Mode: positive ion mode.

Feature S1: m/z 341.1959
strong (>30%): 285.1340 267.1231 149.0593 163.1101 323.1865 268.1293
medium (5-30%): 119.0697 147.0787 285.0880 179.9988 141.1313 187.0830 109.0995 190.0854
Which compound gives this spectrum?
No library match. Formula: undetermined. Losses from the precursor: H2O to 323.1865, C4H8 to 285.1340. Low-mass fragments fit 119.0697 C5H11O3+. RT = 7.0 min

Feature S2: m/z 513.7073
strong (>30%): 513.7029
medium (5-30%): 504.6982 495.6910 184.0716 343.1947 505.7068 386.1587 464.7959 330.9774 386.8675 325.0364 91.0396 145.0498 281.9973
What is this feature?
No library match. Formula: undetermined. Low-mass fragments fit 91.0396 C3H7O3+. RT = 7.5 min

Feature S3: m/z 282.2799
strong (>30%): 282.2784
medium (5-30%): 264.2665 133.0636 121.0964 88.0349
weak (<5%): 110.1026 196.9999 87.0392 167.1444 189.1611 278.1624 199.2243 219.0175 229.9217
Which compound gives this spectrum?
Best ion formula, uncertain: C18H36NO+. RT = 7.8 min

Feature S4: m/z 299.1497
strong (>30%): 135.0804 [C9H11O+] 165.0755 [C6H13O5+]
medium (5-30%): 147.0628 129.0528 246.0738 299.1509 [precursor] 280.2610 166.0739 215.0308 241.7786 99.0420 111.0442 [C6H7O2+] 259.0634 83.0487 [C5H7O+]
Which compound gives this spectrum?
Best ion formula, uncertain: C15H23O6+. Another ion of the same compound would help confirm this. RT = 7.3 min

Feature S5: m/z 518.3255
strong (>30%): 184.0741 [C5H15NO4P+] 518.3250 [precursor]
medium (5-30%): 516.3083 124.9988 [C2H6O4P+]
weak (<5%): 335.2620 146.9820 185.0812 457.2343 86.0954 167.0659 348.2465 228.9814 345.9800 458.2390
Best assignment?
Ion C26H49NO7P+, likely [M+H]+ of C26H48NO7P; structure open. Likely class: Glycerophospholipids. RT = 7.6 min

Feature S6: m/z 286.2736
strong (>30%): 268.2636 [C17H34NO+ (loss of H2O)] 286.2737 [precursor]
medium (5-30%): 269.2711 86.0596 [C4H8NO+] 237.0923 239.9844 238.8987 131.0024 239.0296 272.1810 107.0695 239.0038 245.0017 157.0813
Which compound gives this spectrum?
Ion C17H36NO2+, likely [M+H]+ of C17H35NO2; structure open. RT = 7.3 min

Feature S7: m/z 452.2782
strong (>30%): 311.2581 [C19H35O3+] 452.2782 [precursor]
medium (5-30%): 434.2732 312.2629 121.1064 321.9688 407.3758 176.9924 281.2710 151.1519 239.2406 329.1418 178.0537 111.0770
Which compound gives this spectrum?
Best ion formula, uncertain: C21H43NO7P+. Likely class: Glycerophospholipids. RT = 7.7 min

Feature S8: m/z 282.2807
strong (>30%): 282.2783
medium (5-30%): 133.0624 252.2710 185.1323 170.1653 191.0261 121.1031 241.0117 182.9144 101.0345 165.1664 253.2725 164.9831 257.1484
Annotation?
Best ion formula, uncertain: C18H36NO+. This scan alone may not settle the call. RT = 7.8 min

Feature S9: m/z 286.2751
strong (>30%): 286.2752 [precursor] 268.2655 [C17H34NO+ (loss of H2O)]
medium (5-30%): 269.2679
weak (<5%): 270.2844 101.0759 239.0589 118.0940 183.0429 84.9607 115.0330 222.9899 85.0659 [C5H9O+] 234.9984 264.1448
Which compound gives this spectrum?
Ion C17H36NO2+, likely [M+H]+ of C17H35NO2; structure open. RT = 7.2 min.
Structure candidates for C17H35NO2 [M+H]+, most likely first: 3-dehydro-15-methylhexadecasphinganine, CC(C)CCCCCCCCCCCC(=O)C(N)CO, p=9%; not listed, p=91%

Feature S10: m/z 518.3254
strong (>30%): 184.0735 [C5H15NO4P+] 518.3232 [precursor]
medium (5-30%): 185.0770 86.0948 124.9995 [C2H6O4P+]
weak (<5%): 146.9820 516.3160 500.3106
Which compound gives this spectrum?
A weak lead: LPC 18:3, C26H48NO7P, [M+H]+. This scan alone may not settle the call. RT = 7.6 min

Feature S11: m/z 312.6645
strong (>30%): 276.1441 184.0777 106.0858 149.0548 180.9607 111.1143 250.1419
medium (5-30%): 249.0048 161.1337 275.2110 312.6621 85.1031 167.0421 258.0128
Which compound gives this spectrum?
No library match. Formula: undetermined. Low-mass fragments fit 106.0858 C4H12NO2+. RT = 7.8 min

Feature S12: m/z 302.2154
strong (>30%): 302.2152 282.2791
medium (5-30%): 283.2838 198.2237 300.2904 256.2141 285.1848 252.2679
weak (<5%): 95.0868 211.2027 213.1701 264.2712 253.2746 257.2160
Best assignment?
Best ion formula, uncertain: C16H32NO2S+. This scan alone may not settle the call. Some main peaks are unassigned, so the spectrum may be mixed. RT = 7.8 min

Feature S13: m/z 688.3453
strong (>30%): 688.3481 [precursor] 385.2740 188.0923 [C8H14NO4+] 152.0714 [C8H10NO2+] 652.3272 [C33H51NO10P+ (loss of 2 H2O)]
medium (5-30%): 604.3033 [C32H47NO8P+ (loss of CH8O4)] 670.3367 [C33H53NO11P+ (loss of H2O)] 386.2776 586.2898 671.3394 [C33H54NO11P+•] 206.1029 [C8H16NO5+] 220.0378 605.3052 170.0804 [C8H12NO3+]
Best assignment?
Best ion formula, uncertain: C33H55NO12P+. RT = 7.8 min.
Structure candidates for C33H54NO12P [M+H]+, most likely first: CCC=CCC=CCC=CCC=CCC=CCC=CCCC(=O)OC(CO)COP(=O)(O)OCCNCC1(O)OCC(O)C(O)C1O, p=18%; CCC=CCC=CCC=CCC=CCC=CCC=CCCC(=O)OCC(O)COP(=O)(O)OCCNCC1(O)OCC(O)C(O)C1O, p=18%; not listed, p=64%

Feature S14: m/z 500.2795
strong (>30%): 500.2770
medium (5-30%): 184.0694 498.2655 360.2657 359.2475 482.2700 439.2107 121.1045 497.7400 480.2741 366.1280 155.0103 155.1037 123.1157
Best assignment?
Best ion formula, uncertain: C25H43NO7P+. This scan alone may not settle the call. RT = 7.6 min

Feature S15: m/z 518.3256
strong (>30%): 184.0749 [C12H10NO+] 518.3251 [precursor]
medium (5-30%): 104.1063 [C5H14NO+] 516.3135 124.9999 [C2H6O4P+] 146.9817 185.0790 311.2604 [C19H35O3+] 86.0957 [C5H12N+]
weak (<5%): 436.6831 457.2243 186.9987 239.9538 310.9945
What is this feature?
Ion C26H49NO7P+, likely [M+H]+ of C26H48NO7P; structure open. Likely class: Glycerophospholipids. RT = 7.6 min

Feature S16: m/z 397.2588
strong (>30%): 285.1322 [C14H21O6+] 267.1227 [C14H19O5+] 323.1878 [C18H27O5+ (loss of C4H10O)] 219.1752 [C15H23O+] 341.1964 [C18H29O6+ (loss of C4H8)]
medium (5-30%): 163.1142 149.0581 286.1338 268.1289 342.1942 119.0699 [C5H11O3+] 150.0638 107.0528
weak (<5%): 128.0629
What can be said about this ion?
[M+H]+ of C22H36O6; a weak lead is CC(C)(C)c1cc(CCC(=O)OCC(CO)(CO)CO)cc(C(C)(C)C)c1O or something close to it. Likely class: Fatty Acyls. RT = 7.1 min.
Structure candidates for C22H36O6 [M+H]+, most likely first: CC(C)(C)c1cc(CCC(=O)OCC(CO)(CO)CO)cc(C(C)(C)C)c1O, p=44%; not listed, p=56%

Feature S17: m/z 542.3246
strong (>30%): 542.3260 [precursor] 184.0737 [C5H15NO4P+] 104.1068 [C5H14NO+]
medium (5-30%): 540.3064 481.2343 185.0781 105.1069
weak (<5%): 86.0956 [C5H12N+] 124.9983 258.1099 [C8H21NO6P+] 524.3058 146.9803 482.2297
Best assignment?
Probably LPC 20:5, C28H48NO7P, as [M+H]+. RT = 7.7 min

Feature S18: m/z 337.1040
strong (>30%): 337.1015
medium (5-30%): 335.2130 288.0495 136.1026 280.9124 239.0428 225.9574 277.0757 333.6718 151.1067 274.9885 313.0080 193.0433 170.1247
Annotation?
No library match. Formula: undetermined. Low-mass fragments fit 151.1067 C5H15N2O3+. RT = 7.1 min

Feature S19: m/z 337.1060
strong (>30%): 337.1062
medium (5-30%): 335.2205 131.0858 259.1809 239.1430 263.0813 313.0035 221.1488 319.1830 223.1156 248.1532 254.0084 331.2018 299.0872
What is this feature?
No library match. Formula: undetermined. Low-mass fragments fit 131.0858 C10H11+. RT = 7.1 min

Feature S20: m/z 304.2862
strong (>30%): 304.2860 [precursor]
medium (5-30%): 256.2650 [C16H34NO+ (loss of CH4O2)]
weak (<5%): 257.2657 122.0836 118.0876 224.2403 302.2200 255.8835 268.2599 302.2679 85.0310 181.1143 273.0968 180.0043
Which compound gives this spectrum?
The ion is C17H38NO3+. This scan alone may not settle the call. RT = 7.1 min

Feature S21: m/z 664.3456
strong (>30%): 664.3472 [precursor] 361.2759 [C23H37O3+] 188.0936 580.3041 [C30H47NO8P+ (loss of CH8O4)]
medium (5-30%): 628.3253 [C31H51NO10P+ (loss of 2 H2O)] 646.3345 [C31H53NO11P+ (loss of H2O)] 562.2975 140.0707 [C7H10NO2+] 581.3046 206.1057 362.2782 170.0813 [C8H12NO3+] 629.3324 [C31H52NO10P+•] 122.0602 [C7H8NO+]
Identity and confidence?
Ion C31H55NO12P+, likely [M+H]+ of C31H54NO12P; structure open. RT = 7.8 min.
Structure candidates for C31H54NO12P [M+H]+, most likely first: CCCCCC=CCC=CCC=CCC=CCCCC(=O)OC(CO)COP(=O)(O)OCCNCC1(O)OCC(O)C(O)C1O (in silico), p=13%; CCCCCC=CCC=CCC=CCC=CCCCC(=O)OCC(O)COP(=O)(O)OCCNCC1(O)OCC(O)C(O)C1O (in silico), p=6%; not listed, p=81%

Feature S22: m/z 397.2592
strong (>30%): 285.1343 [C14H21O6+] 267.1241 [C14H19O5+] 341.1981 [C18H29O6+ (loss of C4H8)] 219.1750 [C15H23O+]
medium (5-30%): 163.1119 [C11H15O+] 323.1877 [C18H27O5+ (loss of C4H10O)] 149.0591 [C9H9O2+] 268.1299 220.1816 286.1382 203.1441 [C14H19O+] 101.0603 [C5H9O2+] 119.0695 [C5H11O3+] 107.0500 [C7H7O+]
What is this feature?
[M+H]+ of C22H36O6; a weak lead is CC(C)(C)c1cc(CCC(=O)OCC(CO)(CO)CO)cc(C(C)(C)C)c1O or something close to it. Likely class: Fatty Acyls. RT = 7.0 min.
Structure candidates for C22H36O6 [M+H]+, most likely first: CC(C)(C)c1cc(CCC(=O)OCC(CO)(CO)CO)cc(C(C)(C)C)c1O, p=45%; not listed, p=55%

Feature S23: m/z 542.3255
strong (>30%): 542.3265 [precursor] 184.0735 [C5H15NO4P+] 540.3061 104.1064 [C5H14NO+]
medium (5-30%): 481.2363 482.2352 146.9811 483.2422 86.0943 125.0003 [C2H6O4P+] 105.1148
weak (<5%): 354.2089 363.0546 283.9255
Identity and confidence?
A weak lead: LPC 20:5, C28H48NO7P, [M+H]+. RT = 7.7 min

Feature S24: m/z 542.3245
strong (>30%): 184.0749 [C12H10NO+] 542.3281 [precursor]
medium (5-30%): 359.2582 [C23H35O3+] 124.9992 [C2H6O4P+] 104.1104
weak (<5%): 86.0953 [C5H12N+] 540.3136 185.0740 146.9807 524.3106 526.2557 125.0172 143.0775 205.9436
Annotation?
Probably LPC 20:5, C28H48NO7P, as [M+H]+. RT = 7.6 min

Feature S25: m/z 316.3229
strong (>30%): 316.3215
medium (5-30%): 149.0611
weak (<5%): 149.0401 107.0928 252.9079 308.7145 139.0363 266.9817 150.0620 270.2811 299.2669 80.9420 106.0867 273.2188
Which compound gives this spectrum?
Best ion formula, uncertain: C19H42NO2+. This scan alone may not settle the call. RT = 7.6 min

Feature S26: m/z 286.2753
strong (>30%): 268.2645 [C17H34NO+ (loss of H2O)] 286.2746 [precursor]
medium (5-30%): 269.2675
weak (<5%): 249.9479 102.8608 149.0091 245.0943 253.9943 270.9631 275.9820 100.0735 153.0322 269.2120 148.1164
Which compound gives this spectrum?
Ion C17H36NO2+, likely [M+H]+ of C17H35NO2; structure open. This scan alone may not settle the call. RT = 7.2 min

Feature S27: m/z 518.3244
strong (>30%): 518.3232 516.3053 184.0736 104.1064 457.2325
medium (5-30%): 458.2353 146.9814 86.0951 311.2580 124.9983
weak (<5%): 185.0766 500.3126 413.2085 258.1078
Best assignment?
Ion C26H49NO7P+, likely [M+H]+ of C26H48NO7P; structure open. RT = 7.7 min

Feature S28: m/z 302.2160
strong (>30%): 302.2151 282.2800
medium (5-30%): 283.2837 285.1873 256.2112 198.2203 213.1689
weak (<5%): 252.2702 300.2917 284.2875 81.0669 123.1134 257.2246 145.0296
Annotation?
Best ion formula, uncertain: C16H32NO2S+. RT = 7.8 min

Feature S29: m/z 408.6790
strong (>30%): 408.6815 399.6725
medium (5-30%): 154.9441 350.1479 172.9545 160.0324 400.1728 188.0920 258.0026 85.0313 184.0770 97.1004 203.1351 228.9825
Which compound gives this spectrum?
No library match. Formula: undetermined. Low-mass fragments fit 97.1004 C7H13+. RT = 7.8 min

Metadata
Organism or sample type: Mus musculus
Instrument: maXis
Preparation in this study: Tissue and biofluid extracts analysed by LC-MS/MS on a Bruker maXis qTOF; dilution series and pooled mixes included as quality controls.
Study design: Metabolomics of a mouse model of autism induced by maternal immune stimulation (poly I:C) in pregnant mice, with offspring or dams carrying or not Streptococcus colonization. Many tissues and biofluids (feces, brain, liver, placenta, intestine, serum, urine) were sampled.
Sample: material: fetal liver; treatment: poly I:C, Streptococcus
Project: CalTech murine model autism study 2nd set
